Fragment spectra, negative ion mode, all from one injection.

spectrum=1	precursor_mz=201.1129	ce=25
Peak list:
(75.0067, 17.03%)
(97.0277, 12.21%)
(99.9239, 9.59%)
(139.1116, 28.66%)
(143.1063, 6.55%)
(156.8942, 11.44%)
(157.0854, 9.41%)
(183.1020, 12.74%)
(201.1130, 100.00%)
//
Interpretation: Tentative composition C10H17O4-. A better scan would help confirm this. It comes off at 7.6 min.

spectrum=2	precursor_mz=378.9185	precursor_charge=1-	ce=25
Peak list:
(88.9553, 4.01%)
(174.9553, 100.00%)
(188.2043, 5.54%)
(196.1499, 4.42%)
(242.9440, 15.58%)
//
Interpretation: Likely inorganic or metal-containing ion. It comes off at 7.6 min.

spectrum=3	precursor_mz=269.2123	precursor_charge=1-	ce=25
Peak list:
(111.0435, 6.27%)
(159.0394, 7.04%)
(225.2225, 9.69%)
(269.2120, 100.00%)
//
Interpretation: Ion formula C16H29O3-; adduct and structure open. It comes off at 7.6 min.

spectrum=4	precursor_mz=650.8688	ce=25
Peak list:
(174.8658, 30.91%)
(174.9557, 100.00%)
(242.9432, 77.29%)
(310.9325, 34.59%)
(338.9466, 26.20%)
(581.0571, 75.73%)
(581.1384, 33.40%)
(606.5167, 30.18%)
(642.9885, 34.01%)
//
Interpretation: Likely inorganic or metal-containing ion. It comes off at 7.6 min.

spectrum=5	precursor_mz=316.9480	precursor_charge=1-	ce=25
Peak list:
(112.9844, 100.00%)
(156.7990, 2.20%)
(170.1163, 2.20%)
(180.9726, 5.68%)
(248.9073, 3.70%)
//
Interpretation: Likely inorganic or metal-containing ion. It comes off at 7.6 min.

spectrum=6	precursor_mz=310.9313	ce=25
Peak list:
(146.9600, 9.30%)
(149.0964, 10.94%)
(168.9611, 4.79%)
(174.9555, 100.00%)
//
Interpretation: Likely inorganic or metal-containing ion. The spectrum may be mixed. It comes off at 7.6 min.

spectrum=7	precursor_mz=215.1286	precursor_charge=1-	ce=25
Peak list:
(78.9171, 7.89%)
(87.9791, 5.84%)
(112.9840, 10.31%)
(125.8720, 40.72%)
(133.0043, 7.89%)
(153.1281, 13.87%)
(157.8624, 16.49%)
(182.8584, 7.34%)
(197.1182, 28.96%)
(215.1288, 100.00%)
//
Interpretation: Tentative composition C11H19O4-. A better scan would help confirm this. It comes off at 7.6 min.

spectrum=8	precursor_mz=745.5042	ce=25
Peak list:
(88.1075, 34.06%)
(193.0865, 42.24%) (C11H13O3-)
(255.2320, 100.00%) (C16H31O2-)
(264.0336, 41.75%)
(279.2325, 58.94%) (C18H31O2-)
(281.2483, 76.12%) (C18H33O2-)
(314.1632, 38.09%)
(356.9947, 39.21%)
(434.6873, 41.92%)
(635.3062, 41.82%)
(685.5302, 64.55%)
(745.5060, 81.64%) (C40H74O10P- (precursor))
//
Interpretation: Tentative composition C40H74O10P-. It comes off at 7.6 min.

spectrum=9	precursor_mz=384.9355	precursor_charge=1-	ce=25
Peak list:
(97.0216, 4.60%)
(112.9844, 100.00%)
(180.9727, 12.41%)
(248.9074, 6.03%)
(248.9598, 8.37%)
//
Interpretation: Probably not a sample metabolite as such: salt cluster ion, C6O6F9Na2-. It comes off at 7.6 min.

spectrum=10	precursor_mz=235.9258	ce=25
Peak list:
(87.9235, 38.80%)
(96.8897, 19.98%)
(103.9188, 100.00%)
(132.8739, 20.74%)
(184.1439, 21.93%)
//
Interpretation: Likely inorganic or metal-containing ion. It comes off at 7.7 min.

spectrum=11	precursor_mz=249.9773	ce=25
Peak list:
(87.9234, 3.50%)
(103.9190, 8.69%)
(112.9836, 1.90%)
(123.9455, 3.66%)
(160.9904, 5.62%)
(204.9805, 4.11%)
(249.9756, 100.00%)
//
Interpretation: Likely inorganic or metal-containing ion. It comes off at 7.7 min.

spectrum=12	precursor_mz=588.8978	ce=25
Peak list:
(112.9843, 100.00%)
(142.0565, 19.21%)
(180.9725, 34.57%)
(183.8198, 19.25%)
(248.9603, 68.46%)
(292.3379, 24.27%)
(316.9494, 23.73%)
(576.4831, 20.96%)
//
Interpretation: Likely inorganic or metal-containing ion. It comes off at 7.7 min.

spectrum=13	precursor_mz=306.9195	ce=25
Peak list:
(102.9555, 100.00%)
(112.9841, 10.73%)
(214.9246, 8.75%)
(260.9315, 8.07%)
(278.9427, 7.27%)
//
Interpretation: Likely inorganic or metal-containing ion. It comes off at 7.7 min.

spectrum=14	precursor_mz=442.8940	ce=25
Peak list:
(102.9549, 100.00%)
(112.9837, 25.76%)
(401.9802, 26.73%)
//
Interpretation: Likely inorganic or metal-containing ion. A better scan would help confirm this. It comes off at 7.7 min.

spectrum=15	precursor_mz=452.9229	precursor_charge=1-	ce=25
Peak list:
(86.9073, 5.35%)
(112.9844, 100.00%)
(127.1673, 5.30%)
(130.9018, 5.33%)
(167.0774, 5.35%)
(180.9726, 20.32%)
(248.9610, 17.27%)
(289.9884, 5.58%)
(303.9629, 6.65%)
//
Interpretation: Likely inorganic or metal-containing ion. It comes off at 7.7 min.

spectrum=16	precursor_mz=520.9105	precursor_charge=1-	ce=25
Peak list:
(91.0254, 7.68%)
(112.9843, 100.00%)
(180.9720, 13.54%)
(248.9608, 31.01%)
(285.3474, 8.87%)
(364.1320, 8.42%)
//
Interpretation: Likely inorganic or metal-containing ion. It comes off at 7.7 min.

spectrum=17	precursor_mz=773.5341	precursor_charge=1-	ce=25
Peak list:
(281.2486, 100.00%) (C18H33O2-)
(773.5337, 16.64%) (C42H78O10P- (precursor))
//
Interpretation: C42H78O10P-; most likely C42H79O10P as [M-H]-. No structure assigned. Likely class: Glycerophospholipids. It comes off at 7.7 min.

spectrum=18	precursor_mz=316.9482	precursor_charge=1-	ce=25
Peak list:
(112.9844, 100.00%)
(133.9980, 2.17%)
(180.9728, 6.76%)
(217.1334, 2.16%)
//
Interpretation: Likely inorganic or metal-containing ion. It comes off at 7.7 min.

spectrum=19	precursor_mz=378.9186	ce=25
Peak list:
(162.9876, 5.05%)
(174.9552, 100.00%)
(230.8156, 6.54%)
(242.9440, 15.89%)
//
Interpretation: Likely inorganic or metal-containing ion. It comes off at 7.7 min.

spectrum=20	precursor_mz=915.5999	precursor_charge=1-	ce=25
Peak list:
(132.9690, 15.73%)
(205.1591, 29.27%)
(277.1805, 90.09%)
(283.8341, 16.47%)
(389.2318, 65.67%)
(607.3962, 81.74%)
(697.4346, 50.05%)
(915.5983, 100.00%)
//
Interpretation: Ion formula C56H83O10-; adduct and structure open. A better scan would help confirm this. It comes off at 7.8 min.

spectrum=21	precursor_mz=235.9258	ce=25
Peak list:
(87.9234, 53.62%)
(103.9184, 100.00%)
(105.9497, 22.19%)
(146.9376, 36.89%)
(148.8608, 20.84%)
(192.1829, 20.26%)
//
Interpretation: Likely inorganic or metal-containing ion. It comes off at 7.8 min.

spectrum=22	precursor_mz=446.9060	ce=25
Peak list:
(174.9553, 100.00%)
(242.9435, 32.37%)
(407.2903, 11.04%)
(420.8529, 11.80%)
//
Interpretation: Likely inorganic or metal-containing ion. It comes off at 7.8 min.

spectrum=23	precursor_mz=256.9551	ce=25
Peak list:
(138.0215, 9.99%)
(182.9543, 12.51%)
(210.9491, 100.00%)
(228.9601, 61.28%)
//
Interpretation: Likely inorganic or metal-containing ion. It comes off at 7.8 min.

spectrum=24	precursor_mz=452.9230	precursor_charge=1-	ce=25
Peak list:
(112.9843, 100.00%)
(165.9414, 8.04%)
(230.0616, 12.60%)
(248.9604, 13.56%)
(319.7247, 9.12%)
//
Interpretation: Likely inorganic or metal-containing ion. It comes off at 7.8 min.

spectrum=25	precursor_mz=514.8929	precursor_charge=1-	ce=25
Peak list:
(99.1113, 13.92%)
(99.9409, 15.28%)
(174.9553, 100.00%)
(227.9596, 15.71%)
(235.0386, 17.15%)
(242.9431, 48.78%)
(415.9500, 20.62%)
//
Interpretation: Likely inorganic or metal-containing ion. It comes off at 7.8 min.

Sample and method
Species: Homo sapiens
Acquired on: Thermo Q Exactive Orbitrap
Sample: blank injection
Sample: extract: methanol-chloroform lipid extraction; medium: DMEM with 10% fetal bovine serum; genotype: control shRNA (shNC); material: renal cancer cells; strain: RCC4; method: negative ion mode
Study: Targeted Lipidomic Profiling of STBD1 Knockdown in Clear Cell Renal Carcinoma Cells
